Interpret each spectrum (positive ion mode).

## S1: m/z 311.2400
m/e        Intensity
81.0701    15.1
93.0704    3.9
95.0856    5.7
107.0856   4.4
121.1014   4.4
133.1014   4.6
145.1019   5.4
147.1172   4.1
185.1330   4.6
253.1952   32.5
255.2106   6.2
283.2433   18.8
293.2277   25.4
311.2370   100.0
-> Small ions: 121.1014 C9H13+, 107.0856 C8H11+, 95.0856 C7H11+, 93.0704 C7H9+, 81.0701 C6H9+. Elutes at 275 s.

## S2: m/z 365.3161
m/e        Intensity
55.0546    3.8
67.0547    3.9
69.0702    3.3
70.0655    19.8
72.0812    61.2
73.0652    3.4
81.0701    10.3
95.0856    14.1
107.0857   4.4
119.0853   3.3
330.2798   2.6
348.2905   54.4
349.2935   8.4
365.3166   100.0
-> A weak lead: FA 18:3;O amide of putrescine, C22H40N2O2, [M+H]+. Elutes at 276 s.
Annotated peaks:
- 55.0546 = C4H7+
- 67.0547 = C5H7+
- 69.0702 = C5H9+
- 70.0655 = C4H8N+
- 72.0812 = C4H10N+
- 73.0652 = C4H9O+
- 81.0701 = C6H9+
- 95.0856 = C7H11+
- 107.0857 = C8H11+
- 119.0853 = C9H11+
- 330.2798 = C22H36NO+
- 348.2905 = C22H38NO2+
- 365.3166 = precursor

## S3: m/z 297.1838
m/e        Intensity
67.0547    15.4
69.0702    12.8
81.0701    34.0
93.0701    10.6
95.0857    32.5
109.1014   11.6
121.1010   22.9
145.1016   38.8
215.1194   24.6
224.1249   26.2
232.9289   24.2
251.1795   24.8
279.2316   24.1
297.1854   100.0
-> Ion formula probably C20H25O2+. Elutes at 274 s.
Annotated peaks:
- 67.0547 = C5H7+
- 69.0702 = C5H9+
- 81.0701 = C6H9+
- 93.0701 = C7H9+
- 95.0857 = C7H11+
- 109.1014 = C8H13+
- 121.1010 = C9H13+
- 145.1016 = C11H13+
- 251.1795 = C19H23+
- 297.1854 = precursor

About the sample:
Species: Rattus norvegicus
MS platform: Q Exactive
Preparation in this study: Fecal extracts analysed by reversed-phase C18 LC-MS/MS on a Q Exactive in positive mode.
Run details: treatment: prebiotic diet; material: feces
Dataset: ONR Primary - Rat - fecal
Accession: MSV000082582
